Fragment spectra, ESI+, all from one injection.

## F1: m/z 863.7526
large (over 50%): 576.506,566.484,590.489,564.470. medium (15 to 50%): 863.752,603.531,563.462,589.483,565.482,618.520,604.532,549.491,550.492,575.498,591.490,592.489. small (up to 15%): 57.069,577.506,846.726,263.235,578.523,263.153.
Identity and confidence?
Neutral losses: NH3 to 846.726. Fragments with one fitting formula: 57.069 C4H9+. No confident formula. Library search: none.

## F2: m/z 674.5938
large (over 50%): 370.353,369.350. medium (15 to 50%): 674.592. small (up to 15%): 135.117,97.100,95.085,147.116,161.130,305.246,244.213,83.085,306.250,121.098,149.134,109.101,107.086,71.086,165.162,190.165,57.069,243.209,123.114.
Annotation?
Fragments with one fitting formula: 135.117 C10H15+, 109.101 C8H13+, 97.100 C7H13+, 95.085 C7H11+, 83.085 C6H11+, 71.086 C5H11+, 57.069 C4H9+. No confident formula. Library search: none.

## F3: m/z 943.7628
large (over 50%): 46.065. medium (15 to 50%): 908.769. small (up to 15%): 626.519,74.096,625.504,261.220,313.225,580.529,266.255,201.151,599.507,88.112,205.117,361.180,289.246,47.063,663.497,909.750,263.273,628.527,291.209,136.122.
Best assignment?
Fragments with one fitting formula: 88.112 C5H14N+, 74.096 C4H12N+, 46.065 C2H8N+. No confident formula. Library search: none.

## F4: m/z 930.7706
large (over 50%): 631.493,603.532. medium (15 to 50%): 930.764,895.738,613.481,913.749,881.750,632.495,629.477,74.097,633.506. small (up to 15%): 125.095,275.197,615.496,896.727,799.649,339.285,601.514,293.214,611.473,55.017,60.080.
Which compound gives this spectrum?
Likely formula C57H100O8 ([M+NH4]+, ion C57H104NO8+). Class: Glycerolipids.
Annotated peaks: m/z 55.017 C3H3O+; m/z 293.214 C21H27N+•; m/z 603.532 C39H71O4+; m/z 611.473 C35H65NO7+•; m/z 613.481 C39H65O5+; m/z 615.496 C39H67O5+; m/z 629.477 C39H65O6+; m/z 631.493 C39H67O6+; m/z 633.506 C39H69O6+; m/z 895.738 C57H99O7+ (H2O + NH3 lost); m/z 913.749 C57H101O8+ (NH3 lost); m/z 930.764 C57H104NO8+ precursor

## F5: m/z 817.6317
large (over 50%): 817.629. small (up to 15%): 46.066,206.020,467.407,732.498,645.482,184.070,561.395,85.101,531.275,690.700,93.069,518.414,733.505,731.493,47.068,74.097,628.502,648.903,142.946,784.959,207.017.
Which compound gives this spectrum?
Fragments with one fitting formula: 85.101 C6H13+, 74.097 C4H12N+. No confident formula. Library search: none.

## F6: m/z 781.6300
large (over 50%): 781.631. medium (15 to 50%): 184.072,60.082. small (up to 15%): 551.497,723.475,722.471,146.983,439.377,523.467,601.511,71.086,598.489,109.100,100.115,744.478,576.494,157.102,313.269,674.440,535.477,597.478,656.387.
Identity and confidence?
Fragments with one fitting formula: 109.100 C8H13+, 71.086 C5H11+. No confident formula. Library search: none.

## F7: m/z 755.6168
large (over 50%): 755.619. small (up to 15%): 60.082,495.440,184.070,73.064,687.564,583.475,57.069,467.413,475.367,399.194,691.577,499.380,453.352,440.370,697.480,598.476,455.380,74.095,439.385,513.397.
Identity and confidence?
Best ion formula, uncertain: C46H84NaO6+. This ion alone may not settle the call.

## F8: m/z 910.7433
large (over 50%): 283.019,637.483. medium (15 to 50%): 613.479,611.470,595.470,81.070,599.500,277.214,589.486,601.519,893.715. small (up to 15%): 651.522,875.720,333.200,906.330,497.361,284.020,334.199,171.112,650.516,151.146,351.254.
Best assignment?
Neutral losses: NH3 to 893.715. Fragments with one fitting formula: 81.070 C6H9+. No confident formula. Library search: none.

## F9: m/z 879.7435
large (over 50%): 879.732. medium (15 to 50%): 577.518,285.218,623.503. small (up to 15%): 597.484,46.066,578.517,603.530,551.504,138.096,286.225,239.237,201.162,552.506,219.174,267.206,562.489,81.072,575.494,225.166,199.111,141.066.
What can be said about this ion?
Likely formula C57H98O6 ([M+H]+, ion C57H99O6+).

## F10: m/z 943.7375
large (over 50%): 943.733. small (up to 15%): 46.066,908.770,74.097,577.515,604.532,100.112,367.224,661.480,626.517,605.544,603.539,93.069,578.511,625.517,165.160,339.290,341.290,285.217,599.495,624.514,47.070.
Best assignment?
Fragments with one fitting formula: 100.112 C6H14N+, 74.097 C4H12N+, 46.066 C2H8N+. No confident formula. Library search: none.

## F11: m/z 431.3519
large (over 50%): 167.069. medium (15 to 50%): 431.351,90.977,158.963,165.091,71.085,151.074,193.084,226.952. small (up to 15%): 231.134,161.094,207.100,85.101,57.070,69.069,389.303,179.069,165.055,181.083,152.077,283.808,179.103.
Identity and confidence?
Fragments with one fitting formula: 165.091 C10H13O2+, 85.101 C6H13+, 71.085 C5H11+, 57.070 C4H9+. No confident formula. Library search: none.

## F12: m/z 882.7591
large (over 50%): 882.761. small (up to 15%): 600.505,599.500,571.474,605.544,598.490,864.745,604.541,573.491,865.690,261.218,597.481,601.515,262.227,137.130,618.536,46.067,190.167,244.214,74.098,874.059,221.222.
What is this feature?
No confident formula. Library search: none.

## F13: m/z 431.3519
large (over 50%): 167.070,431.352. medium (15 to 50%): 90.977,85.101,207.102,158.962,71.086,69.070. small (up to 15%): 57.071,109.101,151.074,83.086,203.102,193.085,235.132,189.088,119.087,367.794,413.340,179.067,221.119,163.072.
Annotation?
Best ion formula, uncertain: C28H47O3+.
Annotated peaks: m/z 69.070 C5H9+; m/z 71.086 C5H11+; m/z 83.086 C6H11+; m/z 85.101 C6H13+; m/z 109.101 C8H13+; m/z 151.074 C9H11O2+; m/z 167.070 C9H11O3+; m/z 193.085 C11H13O3+; m/z 207.102 C12H15O3+; m/z 235.132 C14H19O3+; m/z 413.340 C28H45O2+ (H2O lost); m/z 431.352 C28H47O3+ precursor
Chance of each structure for C28H46O3 [M+H]+: CC(=CCC1=C(O)C(C)=C(C)C(=O)C1=O)CCCC(C)CCCC(C)CCCC(C)C, p=28%; CC1=C(C)C2=C(CCC(C)(CCCC(C)CCCC(C)CCCC(C)C)O2)C(=O)C1=O, p=16%; COC1=C(CC=C(C)CCCC(C)CCCC(C)CCCC(C)C)C(=O)C(C)=CC1=O, p=4%; something else, p=52%

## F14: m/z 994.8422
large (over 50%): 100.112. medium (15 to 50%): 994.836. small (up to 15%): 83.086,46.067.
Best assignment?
Fragments with one fitting formula: 100.112 C6H14N+, 83.086 C6H11+. No confident formula. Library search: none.

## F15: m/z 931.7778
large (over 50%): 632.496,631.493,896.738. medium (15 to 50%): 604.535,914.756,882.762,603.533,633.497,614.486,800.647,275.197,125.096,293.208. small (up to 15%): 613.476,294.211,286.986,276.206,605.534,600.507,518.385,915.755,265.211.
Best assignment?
Neutral losses: H2O + NH3 to 896.738. Fragments with one fitting formula: 125.096 C8H13O+. No confident formula. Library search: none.

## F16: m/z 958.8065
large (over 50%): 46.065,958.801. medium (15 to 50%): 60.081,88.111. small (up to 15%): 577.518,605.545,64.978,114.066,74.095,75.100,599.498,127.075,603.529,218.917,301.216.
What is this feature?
Fragments with one fitting formula: 114.066 C4H8N3O+, 46.065 C2H8N+. No confident formula. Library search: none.

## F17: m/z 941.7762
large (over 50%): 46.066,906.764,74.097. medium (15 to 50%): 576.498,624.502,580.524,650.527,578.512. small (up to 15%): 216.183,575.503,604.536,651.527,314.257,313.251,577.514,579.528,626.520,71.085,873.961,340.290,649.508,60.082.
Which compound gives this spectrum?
Fragments with one fitting formula: 74.097 C4H12N+, 71.085 C5H11+. No confident formula. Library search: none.

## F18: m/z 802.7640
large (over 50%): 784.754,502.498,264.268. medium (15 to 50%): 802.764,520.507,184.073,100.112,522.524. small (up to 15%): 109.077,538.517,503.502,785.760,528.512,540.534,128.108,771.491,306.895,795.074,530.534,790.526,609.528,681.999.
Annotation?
Neutral losses: H2O to 784.754. Fragments with one fitting formula: 100.112 C6H14N+. No confident formula. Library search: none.

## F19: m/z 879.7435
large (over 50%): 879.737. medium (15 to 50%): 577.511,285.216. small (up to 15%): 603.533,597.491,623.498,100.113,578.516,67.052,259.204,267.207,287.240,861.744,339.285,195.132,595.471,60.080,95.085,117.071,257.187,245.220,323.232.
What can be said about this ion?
Best ion formula, uncertain: C57H99O6+.

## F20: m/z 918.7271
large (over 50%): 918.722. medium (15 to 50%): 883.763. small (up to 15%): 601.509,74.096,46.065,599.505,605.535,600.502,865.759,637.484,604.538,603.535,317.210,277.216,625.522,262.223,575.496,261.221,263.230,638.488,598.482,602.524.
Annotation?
Fragments with one fitting formula: 74.096 C4H12N+, 46.065 C2H8N+. No confident formula. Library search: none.

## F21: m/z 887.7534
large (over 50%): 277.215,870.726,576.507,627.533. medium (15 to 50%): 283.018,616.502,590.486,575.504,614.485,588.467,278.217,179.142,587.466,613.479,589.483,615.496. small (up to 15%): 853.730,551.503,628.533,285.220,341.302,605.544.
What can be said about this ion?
Neutral losses: NH3 to 870.726. No confident formula. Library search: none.

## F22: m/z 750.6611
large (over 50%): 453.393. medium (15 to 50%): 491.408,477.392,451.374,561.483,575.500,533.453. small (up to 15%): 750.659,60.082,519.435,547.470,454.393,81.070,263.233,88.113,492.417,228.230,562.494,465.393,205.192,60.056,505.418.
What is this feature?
Best ion formula, uncertain: C46H88NO6+. Class: Glycerolipids. This scan alone may not settle the call.
Annotated peaks: m/z 81.070 C6H9+; m/z 453.393 C28H53O4+; m/z 465.393 C29H53O4+; m/z 477.392 C30H53O4+; m/z 491.408 C31H55O4+; m/z 547.470 C35H63O4+; m/z 575.500 C37H67O4+; m/z 750.659 C46H88NO6+ precursor

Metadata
Species: Homo sapiens
Mass spectrometer: 6545 Q-TOF LC/MS
Data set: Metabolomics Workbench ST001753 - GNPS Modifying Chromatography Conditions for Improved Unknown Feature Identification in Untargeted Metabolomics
Keywords: GNPS
Repository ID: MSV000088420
